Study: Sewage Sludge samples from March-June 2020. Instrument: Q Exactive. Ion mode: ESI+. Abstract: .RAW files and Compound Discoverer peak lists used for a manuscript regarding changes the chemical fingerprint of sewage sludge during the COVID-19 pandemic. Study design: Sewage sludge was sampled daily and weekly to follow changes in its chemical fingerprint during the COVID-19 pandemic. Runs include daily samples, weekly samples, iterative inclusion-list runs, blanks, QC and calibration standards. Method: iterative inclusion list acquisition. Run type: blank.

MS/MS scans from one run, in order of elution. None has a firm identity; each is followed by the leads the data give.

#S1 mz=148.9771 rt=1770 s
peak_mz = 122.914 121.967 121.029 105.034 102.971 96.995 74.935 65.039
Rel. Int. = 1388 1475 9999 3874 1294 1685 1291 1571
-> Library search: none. No confident formula. Mass differences fit HCN to 121.967.

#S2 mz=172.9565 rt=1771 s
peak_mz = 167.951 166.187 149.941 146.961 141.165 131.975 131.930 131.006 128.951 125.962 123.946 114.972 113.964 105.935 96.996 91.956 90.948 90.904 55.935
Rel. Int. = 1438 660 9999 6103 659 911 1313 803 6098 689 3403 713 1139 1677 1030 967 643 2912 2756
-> Reads as inorganic or metal-containing ion. Confidence 0.80.

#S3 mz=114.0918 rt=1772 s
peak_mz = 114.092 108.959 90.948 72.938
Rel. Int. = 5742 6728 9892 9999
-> Ion formula probably C6H12NO+. Much of the strong signal is not assigned to this ion.

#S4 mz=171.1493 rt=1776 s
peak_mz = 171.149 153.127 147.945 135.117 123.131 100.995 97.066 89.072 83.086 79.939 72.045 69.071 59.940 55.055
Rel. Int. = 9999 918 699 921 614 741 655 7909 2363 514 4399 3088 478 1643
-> Tentatively 3-Cyclohexyl-1,1-dimethylurea, CN(C)C(=O)NC1CCCCC1 (C9H18N2O, [M+H]+). Confidence 0.60.
Peaks:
- 55.055: C4H7+ (C5H12N2O lost)
- 69.071: C5H9+ (C4H10N2O lost)
- 72.045: C3H6NO+ (C6H13N lost)
- 83.086: C6H11+ (C3H8N2O lost)
- 89.072: C3H9N2O+ (C6H10 lost)
- 97.066: C6H9O+ (C3H10N2 lost)
- 171.149: C9H19N2O+ precursor
Structure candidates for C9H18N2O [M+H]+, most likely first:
- 0.60 3-Cyclohexyl-1,1-dimethylurea, CN(C)C(=O)NC1CCCCC1
- 0.40 none of these

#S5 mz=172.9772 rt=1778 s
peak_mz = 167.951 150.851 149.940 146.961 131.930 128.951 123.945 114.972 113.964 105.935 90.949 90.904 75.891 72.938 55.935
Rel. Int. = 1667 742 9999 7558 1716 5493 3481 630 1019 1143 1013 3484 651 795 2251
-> Reads as inorganic or metal-containing ion. Confidence 0.80.

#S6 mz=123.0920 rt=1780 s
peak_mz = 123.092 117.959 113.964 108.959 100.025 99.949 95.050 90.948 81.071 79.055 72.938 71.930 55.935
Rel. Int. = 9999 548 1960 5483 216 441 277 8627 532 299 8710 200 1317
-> Ion formula probably C7H11N2+. This spectrum alone may not be enough to confirm it. Much of the strong signal is not assigned to this ion.

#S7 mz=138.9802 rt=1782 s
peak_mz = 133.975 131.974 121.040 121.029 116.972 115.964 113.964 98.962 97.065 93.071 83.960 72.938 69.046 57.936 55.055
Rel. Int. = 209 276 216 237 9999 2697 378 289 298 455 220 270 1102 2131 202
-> Reads as inorganic or metal-containing ion. Confidence 0.80.

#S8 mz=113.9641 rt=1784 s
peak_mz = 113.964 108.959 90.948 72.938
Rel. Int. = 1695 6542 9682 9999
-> Likely iron adduct ion: FeC2H4NO+. Confidence 0.97.

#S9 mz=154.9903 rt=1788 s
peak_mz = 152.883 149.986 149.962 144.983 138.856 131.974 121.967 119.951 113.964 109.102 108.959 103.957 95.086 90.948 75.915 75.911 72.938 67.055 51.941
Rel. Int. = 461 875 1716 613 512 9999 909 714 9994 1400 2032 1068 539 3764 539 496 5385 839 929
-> Reads as inorganic or metal-containing ion. Confidence 0.80.

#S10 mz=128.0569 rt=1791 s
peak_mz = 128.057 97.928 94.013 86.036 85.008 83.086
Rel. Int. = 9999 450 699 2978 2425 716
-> Ion formula probably C3H6N5O+. A better scan would help confirm this.

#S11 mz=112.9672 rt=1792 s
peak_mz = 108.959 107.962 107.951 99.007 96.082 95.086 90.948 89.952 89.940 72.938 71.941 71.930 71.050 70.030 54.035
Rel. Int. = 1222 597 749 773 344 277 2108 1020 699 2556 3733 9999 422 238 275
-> Reads as inorganic or metal-containing ion. Confidence 0.80.

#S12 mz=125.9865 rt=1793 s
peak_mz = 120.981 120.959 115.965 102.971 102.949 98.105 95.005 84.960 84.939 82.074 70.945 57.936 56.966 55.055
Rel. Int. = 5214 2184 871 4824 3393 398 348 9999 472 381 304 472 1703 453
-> Reads as inorganic or metal-containing ion. Confidence 0.80.

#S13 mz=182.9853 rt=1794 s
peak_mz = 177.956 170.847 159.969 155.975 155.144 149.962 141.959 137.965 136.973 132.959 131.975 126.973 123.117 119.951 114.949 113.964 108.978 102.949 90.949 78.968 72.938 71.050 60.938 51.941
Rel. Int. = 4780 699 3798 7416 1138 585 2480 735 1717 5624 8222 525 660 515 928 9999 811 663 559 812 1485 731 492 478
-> Reads as inorganic or metal-containing ion. Confidence 0.80.

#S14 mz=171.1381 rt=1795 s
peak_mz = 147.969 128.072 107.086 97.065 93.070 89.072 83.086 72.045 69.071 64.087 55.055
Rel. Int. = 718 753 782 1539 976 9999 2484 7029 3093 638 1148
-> Ion C10H19O2+, likely [M+H]+ of C10H18O2; structure open.

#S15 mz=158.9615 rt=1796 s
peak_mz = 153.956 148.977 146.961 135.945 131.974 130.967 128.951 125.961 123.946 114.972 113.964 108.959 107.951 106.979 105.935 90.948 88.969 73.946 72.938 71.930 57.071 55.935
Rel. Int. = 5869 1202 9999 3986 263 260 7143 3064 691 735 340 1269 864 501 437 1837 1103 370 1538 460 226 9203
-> Reads as inorganic or metal-containing ion. Confidence 0.80.

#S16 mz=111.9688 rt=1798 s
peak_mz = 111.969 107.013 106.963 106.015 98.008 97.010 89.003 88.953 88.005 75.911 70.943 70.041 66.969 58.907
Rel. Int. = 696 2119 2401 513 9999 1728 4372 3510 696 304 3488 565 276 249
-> Reads as inorganic or metal-containing ion. A better scan would help confirm this. Confidence 0.71.

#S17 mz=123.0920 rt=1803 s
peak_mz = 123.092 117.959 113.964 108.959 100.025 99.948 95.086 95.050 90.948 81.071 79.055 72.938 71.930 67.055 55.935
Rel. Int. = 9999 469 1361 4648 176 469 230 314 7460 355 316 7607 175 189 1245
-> Ion formula probably C7H11N2+. This spectrum alone may not be enough to confirm it. Much of the strong signal is not assigned to this ion.

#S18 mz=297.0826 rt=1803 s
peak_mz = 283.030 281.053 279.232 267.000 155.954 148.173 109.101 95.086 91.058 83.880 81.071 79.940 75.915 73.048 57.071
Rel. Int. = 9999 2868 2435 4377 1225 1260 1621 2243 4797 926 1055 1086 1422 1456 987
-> Reads as metal adduct ion. Confidence 0.80.

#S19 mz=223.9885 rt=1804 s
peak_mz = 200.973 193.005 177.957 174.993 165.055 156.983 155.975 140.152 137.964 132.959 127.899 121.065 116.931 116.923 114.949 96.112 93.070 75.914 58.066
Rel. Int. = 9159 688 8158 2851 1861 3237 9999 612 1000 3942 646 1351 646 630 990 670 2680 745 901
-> Reads as inorganic or metal-containing ion. Confidence 0.80.
